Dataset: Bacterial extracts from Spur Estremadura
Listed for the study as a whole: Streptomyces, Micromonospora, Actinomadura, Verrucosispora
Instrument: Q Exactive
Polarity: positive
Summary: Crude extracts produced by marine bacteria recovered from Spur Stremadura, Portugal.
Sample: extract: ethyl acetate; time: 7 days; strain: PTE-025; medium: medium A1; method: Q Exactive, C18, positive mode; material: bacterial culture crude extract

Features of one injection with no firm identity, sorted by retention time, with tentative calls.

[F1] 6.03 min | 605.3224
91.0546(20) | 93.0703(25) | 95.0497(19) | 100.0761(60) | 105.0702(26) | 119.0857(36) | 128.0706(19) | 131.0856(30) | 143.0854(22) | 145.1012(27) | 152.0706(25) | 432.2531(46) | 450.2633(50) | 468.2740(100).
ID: Ion formula probably C35H45N2O7+.
Peak formulas, by exact mass: m/z 468.2740 C28H38NO5+; m/z 450.2633 C28H36NO4+; m/z 432.2531 C28H34NO3+; m/z 152.0706 C8H10NO2+; m/z 145.1012 C11H13+; m/z 143.0854 C11H11+; m/z 131.0856 C10H11+; m/z 128.0706 C6H10NO2+; m/z 119.0857 C9H11+; m/z 105.0702 C8H9+; m/z 100.0761 C5H10NO+; m/z 95.0497 C6H7O+; m/z 93.0703 C7H9+; m/z 91.0546 C7H7+

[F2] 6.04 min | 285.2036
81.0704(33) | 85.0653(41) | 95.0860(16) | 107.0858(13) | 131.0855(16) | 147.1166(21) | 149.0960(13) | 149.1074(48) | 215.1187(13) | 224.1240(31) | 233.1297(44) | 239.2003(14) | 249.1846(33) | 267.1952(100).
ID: By mass alone: 149.1074 C9H13N2+, 85.0653 C5H9O+, 81.0704 C6H9+. Formula: undetermined. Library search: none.

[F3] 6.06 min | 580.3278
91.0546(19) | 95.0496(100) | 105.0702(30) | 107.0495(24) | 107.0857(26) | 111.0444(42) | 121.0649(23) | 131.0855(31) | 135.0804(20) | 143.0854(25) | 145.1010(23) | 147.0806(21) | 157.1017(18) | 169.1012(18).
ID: By mass alone: 169.1012 C13H13+, 157.1017 C12H13+, 145.1010 C11H13+, 143.0854 C11H11+, 131.0855 C10H11+, 111.0444 C6H7O2+, 107.0857 C8H11+, 107.0495 C7H7O+, 105.0702 C8H9+, 95.0496 C6H7O+, 91.0546 C7H7+. Possible markers: 91.0546 (benzyl or tropylium). Candidate ion formulas, none certain: C34H46NO7+ 0.36. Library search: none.

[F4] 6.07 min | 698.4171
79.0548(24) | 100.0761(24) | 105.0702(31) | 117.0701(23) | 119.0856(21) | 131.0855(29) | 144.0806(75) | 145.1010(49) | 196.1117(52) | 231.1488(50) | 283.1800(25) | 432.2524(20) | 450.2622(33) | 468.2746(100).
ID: By mass alone: 145.1010 C11H13+, 144.0806 C10H10N+, 131.0855 C10H11+, 119.0856 C9H11+, 117.0701 C9H9+, 105.0702 C8H9+, 100.0761 C5H10NO+, 79.0548 C6H7+. Formula: undetermined. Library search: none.

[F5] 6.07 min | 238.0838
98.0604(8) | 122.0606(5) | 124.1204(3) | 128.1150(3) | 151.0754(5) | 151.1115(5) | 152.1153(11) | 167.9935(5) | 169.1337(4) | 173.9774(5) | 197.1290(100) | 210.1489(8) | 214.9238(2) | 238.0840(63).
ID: Composition C13H13NNaO2+; not identified further. This ion alone may not settle the call. Some main peaks are unassigned, so the spectrum may be mixed.

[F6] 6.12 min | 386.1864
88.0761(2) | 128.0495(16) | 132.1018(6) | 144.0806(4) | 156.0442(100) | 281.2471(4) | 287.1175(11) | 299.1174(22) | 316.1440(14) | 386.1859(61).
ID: Ion C24H24N3O2+, likely [M+H]+ of C24H23N3O2; structure open.
Candidates for C24H23N3O2 [M+H]+, with the chance of each: 12% CC(=O)N1CC2CN(C(=O)c3cccc4cccnc34)CC2C1c1ccccc1; 3% Cc1cccc(N2CC3(CCN(C(=O)c4cccc5cccnc45)C3)CC2=O)c1; 85% none of these
Peak formulas, by exact mass: m/z 386.1859 C24H24N3O2+ precursor; m/z 316.1440 C20H18N3O+; m/z 299.1174 C20H15N2O+; m/z 287.1175 C19H15N2O+; m/z 156.0442 C10H6NO+; m/z 144.0806 C10H10N+; m/z 132.1018 C6H14NO2+; m/z 128.0495 C9H6N+

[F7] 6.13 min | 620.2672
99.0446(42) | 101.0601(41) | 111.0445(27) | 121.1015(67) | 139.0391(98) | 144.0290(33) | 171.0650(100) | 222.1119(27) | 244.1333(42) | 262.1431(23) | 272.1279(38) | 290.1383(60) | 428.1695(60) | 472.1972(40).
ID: Candidate ion formulas, none certain: C24H47NO15P+ 0.53; C31H42NO12+ 0.25; C29H43NNaO12+ 0.13. Top candidate: [M+H]+ of C24H46NO15P. Under C24H47NO15P+: peaks explained: 472.1972 C18H35NO11P+, 428.1695 C16H31NO10P+, 272.1279 C16H18NO3+, 262.1431 C15H20NO3+, 244.1333 C15H18NO2+, 222.1119 C12H16NO3+, 171.0650 C8H11O4+, 144.0290 C5H6NO4+, 139.0391 C7H7O3+, 121.1015 C9H13+, 111.0445 C6H7O2+, 101.0601 C5H9O2+, 99.0446 C5H7O2+. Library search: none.

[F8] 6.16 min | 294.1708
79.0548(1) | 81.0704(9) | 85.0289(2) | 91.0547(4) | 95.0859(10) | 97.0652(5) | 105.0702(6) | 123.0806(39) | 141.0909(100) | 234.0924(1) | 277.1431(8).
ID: Ion formula probably C16H24NO4+.
Peak formulas, by exact mass: m/z 277.1431 C16H21O4+; m/z 141.0909 C8H13O2+; m/z 123.0806 C8H11O+; m/z 105.0702 C8H9+; m/z 97.0652 C6H9O+; m/z 95.0859 C7H11+; m/z 91.0547 C7H7+; m/z 81.0704 C6H9+

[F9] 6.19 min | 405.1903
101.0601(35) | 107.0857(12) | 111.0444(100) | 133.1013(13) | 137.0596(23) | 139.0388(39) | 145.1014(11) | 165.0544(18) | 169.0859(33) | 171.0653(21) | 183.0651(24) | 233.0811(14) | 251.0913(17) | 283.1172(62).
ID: Ion C22H29O7+, likely [M+H]+ of C22H28O7; structure open.
Peak formulas, by exact mass: m/z 283.1172 C14H19O6+; m/z 251.0913 C13H15O5+; m/z 233.0811 C13H13O4+; m/z 183.0651 C9H11O4+; m/z 171.0653 C8H11O4+; m/z 169.0859 C9H13O3+; m/z 165.0544 C9H9O3+; m/z 145.1014 C11H13+; m/z 139.0388 C7H7O3+; m/z 137.0596 C8H9O2+; m/z 133.1013 C10H13+; m/z 111.0444 C6H7O2+; m/z 107.0857 C8H11+; m/z 101.0601 C5H9O2+

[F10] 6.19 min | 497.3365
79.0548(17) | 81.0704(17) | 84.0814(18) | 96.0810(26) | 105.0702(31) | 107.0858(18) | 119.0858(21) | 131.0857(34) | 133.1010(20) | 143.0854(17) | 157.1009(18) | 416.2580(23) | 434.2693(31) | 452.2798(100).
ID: Losses from the precursor: C2H7N to 452.2798. By mass alone: 157.1009 C12H13+, 143.0854 C11H11+, 133.1010 C10H13+, 131.0857 C10H11+, 119.0858 C9H11+, 107.0858 C8H11+, 105.0702 C8H9+, 96.0810 C6H10N+, 84.0814 C5H10N+, 81.0704 C6H9+, 79.0548 C6H7+. Possible markers: 84.0814 (lysine or pipecolate immonium). Candidate ion formulas, none certain: C30H45N2O4+ 0.29. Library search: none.

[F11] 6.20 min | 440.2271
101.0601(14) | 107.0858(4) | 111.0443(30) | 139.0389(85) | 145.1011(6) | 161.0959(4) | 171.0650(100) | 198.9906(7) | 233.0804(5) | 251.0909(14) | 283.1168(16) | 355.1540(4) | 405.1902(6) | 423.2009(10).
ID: Ion formula probably C22H34NO8+.
Peak formulas, by exact mass: m/z 423.2009 C22H31O8+; m/z 405.1902 C22H29O7+; m/z 355.1540 C21H23O5+; m/z 283.1168 C14H19O6+; m/z 251.0909 C13H15O5+; m/z 233.0804 C13H13O4+; m/z 171.0650 C8H11O4+; m/z 161.0959 C11H13O+; m/z 145.1011 C11H13+; m/z 139.0389 C7H7O3+; m/z 111.0443 C6H7O2+; m/z 101.0601 C5H9O2+

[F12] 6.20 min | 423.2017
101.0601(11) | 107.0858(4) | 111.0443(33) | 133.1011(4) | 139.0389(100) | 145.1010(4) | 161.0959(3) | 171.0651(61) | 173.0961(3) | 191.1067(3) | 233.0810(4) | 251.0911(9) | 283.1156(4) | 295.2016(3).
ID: Ion formula probably C22H31O8+.
Peak formulas, by exact mass: m/z 251.0911 C13H15O5+; m/z 171.0651 C8H11O4+; m/z 139.0389 C7H7O3+; m/z 111.0443 C6H7O2+; m/z 107.0858 C8H11+; m/z 101.0601 C5H9O2+

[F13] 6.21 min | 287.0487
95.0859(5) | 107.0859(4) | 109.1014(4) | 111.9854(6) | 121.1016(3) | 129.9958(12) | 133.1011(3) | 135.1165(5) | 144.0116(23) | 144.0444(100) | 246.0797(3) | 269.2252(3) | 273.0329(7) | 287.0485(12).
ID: Likely methyl 2-(1H-indole-3-carbonyl)-1,3-thiazole-4-carboxylate, COC(=O)c1csc(C(=O)c2c[nH]c3ccccc23)n1 (C14H10N2O3S, [M+H]+). Likely class: Indoles and derivatives.
Candidates for C14H10N2O3S [M+H]+, with the chance of each: 87% methyl 2-(1H-indole-3-carbonyl)-1,3-thiazole-4-carboxylate, COC(=O)c1csc(C(=O)c2c[nH]c3ccccc23)n1; 13% none of these
Peak formulas, by exact mass: m/z 287.0485 C14H11N2O3S+ precursor; m/z 273.0329 C13H9N2O3S+; m/z 144.0444 C9H6NO+ from *C(=O)c1c[nH]c2ccccc12; m/z 144.0116 C5H6NO2S+ from *c1nc(C(=O)OC)cs1; m/z 129.9958 C4H4NO2S+; m/z 111.9854 C4H2NOS+

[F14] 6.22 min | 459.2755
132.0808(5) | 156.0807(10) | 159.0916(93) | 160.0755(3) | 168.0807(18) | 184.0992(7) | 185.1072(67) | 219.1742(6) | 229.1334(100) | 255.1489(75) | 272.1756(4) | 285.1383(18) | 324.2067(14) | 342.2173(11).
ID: Ion C28H35N4O2+, likely [M+H]+ of C28H34N4O2; structure open.
Peak formulas, by exact mass: m/z 342.2173 C20H28N3O2+; m/z 324.2067 C20H26N3O+; m/z 285.1383 C20H17N2+; m/z 255.1489 C16H19N2O+; m/z 229.1334 C14H17N2O+; m/z 219.1742 C15H23O+; m/z 185.1072 C12H13N2+; m/z 168.0807 C12H10N+; m/z 159.0916 C10H11N2+; m/z 156.0807 C11H10N+; m/z 132.0808 C9H10N+

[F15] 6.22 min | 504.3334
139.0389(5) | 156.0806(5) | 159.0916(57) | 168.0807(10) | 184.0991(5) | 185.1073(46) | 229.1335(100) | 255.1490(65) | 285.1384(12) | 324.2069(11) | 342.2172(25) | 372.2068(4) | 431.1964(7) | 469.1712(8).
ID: By mass alone: 159.0916 C10H11N2+, 156.0806 C11H10N+. Possible markers: 159.0916 (tryptophan immonium). Formula: undetermined. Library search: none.

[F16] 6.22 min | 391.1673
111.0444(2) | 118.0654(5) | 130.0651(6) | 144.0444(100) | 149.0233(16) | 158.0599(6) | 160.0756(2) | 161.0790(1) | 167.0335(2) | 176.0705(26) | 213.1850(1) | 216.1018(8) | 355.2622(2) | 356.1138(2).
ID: By mass alone: 130.0651 C9H8N+. Candidate ion formulas, none certain: C20H27N2O4S+ 0.18. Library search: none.

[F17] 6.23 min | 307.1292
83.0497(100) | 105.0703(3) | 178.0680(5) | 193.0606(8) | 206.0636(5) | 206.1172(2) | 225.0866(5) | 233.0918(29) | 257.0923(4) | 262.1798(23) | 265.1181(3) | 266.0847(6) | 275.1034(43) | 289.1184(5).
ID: Ion formula probably C15H19N2O5+.
Peak formulas, by exact mass: m/z 289.1184 C15H17N2O4+; m/z 275.1034 C14H15N2O4+; m/z 257.0923 C14H13N2O3+; m/z 233.0918 C12H13N2O3+; m/z 225.0866 C10H13N2O4+; m/z 193.0606 C9H9N2O3+; m/z 83.0497 C5H7O+

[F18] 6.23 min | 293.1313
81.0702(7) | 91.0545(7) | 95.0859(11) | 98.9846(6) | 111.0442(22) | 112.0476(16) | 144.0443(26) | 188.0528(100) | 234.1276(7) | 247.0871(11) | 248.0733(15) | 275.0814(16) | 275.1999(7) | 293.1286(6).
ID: Losses from the precursor: C2H7N to 248.0733. By mass alone: 95.0859 C7H11+, 91.0545 C7H7+, 81.0702 C6H9+. Candidate ion formulas, none certain: C15H21N2O2S+ 0.15. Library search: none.

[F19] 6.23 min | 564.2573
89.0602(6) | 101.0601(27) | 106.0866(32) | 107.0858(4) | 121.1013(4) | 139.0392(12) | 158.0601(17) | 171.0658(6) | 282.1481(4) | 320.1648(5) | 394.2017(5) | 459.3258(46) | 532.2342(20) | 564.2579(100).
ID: Losses from the precursor: CH4O to 532.2342. By mass alone: 121.1013 C9H13+, 107.0858 C8H11+, 106.0866 C4H12NO2+, 101.0601 C5H9O2+, 89.0602 C4H9O2+. Formula: undetermined. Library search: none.

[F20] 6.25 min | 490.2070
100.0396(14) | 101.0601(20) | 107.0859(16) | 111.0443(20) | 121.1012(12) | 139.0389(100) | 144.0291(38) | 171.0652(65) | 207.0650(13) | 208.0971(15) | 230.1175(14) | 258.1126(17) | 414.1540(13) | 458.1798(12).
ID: Ion formula probably C25H32NO9+.
Peak formulas, by exact mass: m/z 458.1798 C24H28NO8+; m/z 414.1540 C22H24NO7+; m/z 258.1126 C15H16NO3+; m/z 230.1175 C14H16NO2+; m/z 208.0971 C11H14NO3+; m/z 207.0650 C11H11O4+; m/z 171.0652 C8H11O4+; m/z 139.0389 C7H7O3+; m/z 121.1012 C9H13+; m/z 111.0443 C6H7O2+; m/z 107.0859 C8H11+; m/z 101.0601 C5H9O2+

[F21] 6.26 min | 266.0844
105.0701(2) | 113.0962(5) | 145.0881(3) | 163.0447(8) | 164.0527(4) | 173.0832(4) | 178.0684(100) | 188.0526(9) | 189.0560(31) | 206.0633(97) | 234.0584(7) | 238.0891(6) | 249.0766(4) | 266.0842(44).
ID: Ion formula probably C13H16NO3S+.
Peak formulas, by exact mass: m/z 266.0842 C13H16NO3S+ precursor; m/z 238.0891 C12H16NO2S+; m/z 234.0584 C12H12NO2S+; m/z 206.0633 C11H12NOS+; m/z 188.0526 C11H10NS+; m/z 178.0684 C10H12NS+; m/z 164.0527 C9H10NS+; m/z 113.0962 C7H13O+

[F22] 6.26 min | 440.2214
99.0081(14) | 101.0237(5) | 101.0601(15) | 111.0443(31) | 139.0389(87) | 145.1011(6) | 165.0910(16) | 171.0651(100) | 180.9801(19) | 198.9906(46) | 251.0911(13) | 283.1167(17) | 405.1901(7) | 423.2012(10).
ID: By mass alone: 145.1011 C11H13+, 111.0443 C6H7O2+, 101.0601 C5H9O2+, 101.0237 C4H5O3+, 99.0081 C4H3O3+. Formula: undetermined. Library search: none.

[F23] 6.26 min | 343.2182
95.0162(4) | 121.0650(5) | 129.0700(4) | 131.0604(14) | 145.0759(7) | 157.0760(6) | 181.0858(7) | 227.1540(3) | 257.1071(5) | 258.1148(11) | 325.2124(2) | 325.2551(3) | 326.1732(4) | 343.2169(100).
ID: By mass alone: 157.0760 C10H9N2+, 145.0759 C9H9N2+, 131.0604 C8H7N2+, 129.0700 C10H9+. Formula: undetermined. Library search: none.

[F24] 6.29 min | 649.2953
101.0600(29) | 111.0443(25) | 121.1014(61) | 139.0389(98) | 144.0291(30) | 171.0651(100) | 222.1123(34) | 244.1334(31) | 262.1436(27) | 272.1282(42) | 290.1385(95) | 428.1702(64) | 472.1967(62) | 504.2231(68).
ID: By mass alone: 121.1014 C9H13+, 111.0443 C6H7O2+, 101.0600 C5H9O2+. Candidate ion formulas, none certain: C32H45N2O12+ 0.19; C27H45N4O14+ 0.09. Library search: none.

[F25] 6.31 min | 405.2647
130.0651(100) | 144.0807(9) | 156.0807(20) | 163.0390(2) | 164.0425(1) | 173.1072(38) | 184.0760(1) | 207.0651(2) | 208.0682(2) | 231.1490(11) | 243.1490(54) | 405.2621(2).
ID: Ion formula probably C25H33N4O+.
Candidates for C25H32N4O [M+H]+, with the chance of each: 12% COc1ccccc1N1CCN(C2CCN(Cc3c[nH]c4ccccc34)CC2)CC1; 88% none of these
Peak formulas, by exact mass: m/z 405.2621 C25H33N4O+ precursor; m/z 243.1490 C15H19N2O+; m/z 231.1490 C14H19N2O+; m/z 173.1072 C11H13N2+; m/z 156.0807 C11H10N+; m/z 144.0807 C10H10N+; m/z 130.0651 C9H8N+

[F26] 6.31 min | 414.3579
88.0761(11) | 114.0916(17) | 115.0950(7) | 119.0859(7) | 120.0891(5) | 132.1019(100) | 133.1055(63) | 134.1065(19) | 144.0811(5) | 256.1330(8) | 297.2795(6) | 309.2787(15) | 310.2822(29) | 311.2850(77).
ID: Composition C24H48NO4+; not identified further.

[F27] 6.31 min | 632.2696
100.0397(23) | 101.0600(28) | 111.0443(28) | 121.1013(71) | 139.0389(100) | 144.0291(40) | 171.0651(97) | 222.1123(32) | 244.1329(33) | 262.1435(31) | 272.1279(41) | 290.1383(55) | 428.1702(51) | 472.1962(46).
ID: Ion formula probably C32H42NO12+.
Peak formulas, by exact mass: m/z 472.1962 C25H30NO8+; m/z 428.1702 C23H26NO7+; m/z 290.1383 C16H20NO4+; m/z 272.1279 C16H18NO3+; m/z 262.1435 C15H20NO3+; m/z 244.1329 C15H18NO2+; m/z 222.1123 C12H16NO3+; m/z 171.0651 C8H11O4+; m/z 144.0291 C5H6NO4+; m/z 139.0389 C7H7O3+; m/z 121.1013 C9H13+; m/z 111.0443 C6H7O2+; m/z 101.0600 C5H9O2+; m/z 100.0397 C4H6NO2+

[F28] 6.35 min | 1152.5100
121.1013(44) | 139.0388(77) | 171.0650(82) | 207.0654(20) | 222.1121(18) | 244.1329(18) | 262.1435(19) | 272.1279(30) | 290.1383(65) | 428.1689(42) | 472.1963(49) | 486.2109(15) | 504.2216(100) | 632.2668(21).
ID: By mass alone: 121.1013 C9H13+. Formula: undetermined. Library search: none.

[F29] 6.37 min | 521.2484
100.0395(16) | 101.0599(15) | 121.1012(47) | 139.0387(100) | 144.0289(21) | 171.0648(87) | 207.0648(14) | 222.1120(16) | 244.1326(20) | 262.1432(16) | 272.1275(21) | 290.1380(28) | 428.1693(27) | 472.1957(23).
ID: Tentatively Antibiotic BU-2313 B, COC(=O)C1C(C)OC2(C)CC(=O)C3OC12OC(C(C)C=C(C)C=CC(O)=C1C(=O)CNC1=O)C3C or a related isomer (C26H33NO9, [M+NH4]+). Likely class: Furopyrans.
Candidates for C26H33NO9 [M+NH4]+, with the chance of each: 32% Antibiotic BU-2313 B, COC(=O)C1C(C)OC2(C)CC(=O)C3OC12OC(C(C)C=C(C)C=CC(O)=C1C(=O)CNC1=O)C3C; 13% COC(=O)C1C(C)OC2C(C)C(=O)C3OC21OC(C(C)C=C(C)C=CC(O)=C1C(=O)CNC1=O)C3C; 3% COC(=O)C(C)C1OC12CC(=O)C1OC2(C)OC(C(C)C=C(C)C=CC(=O)C2=C(O)NCC2=O)C1C; 52% none of these
Peak formulas, by exact mass: m/z 472.1957 C25H30NO8+; m/z 428.1693 C23H26NO7+; m/z 290.1380 C16H20NO4+; m/z 272.1275 C16H18NO3+; m/z 262.1432 C15H20NO3+; m/z 244.1326 C15H18NO2+; m/z 222.1120 C12H16NO3+; m/z 207.0648 C11H11O4+; m/z 171.0648 C8H11O4+; m/z 144.0289 C5H6NO4+; m/z 139.0387 C7H7O3+; m/z 121.1012 C9H13+; m/z 101.0599 C5H9O2+; m/z 100.0395 C4H6NO2+
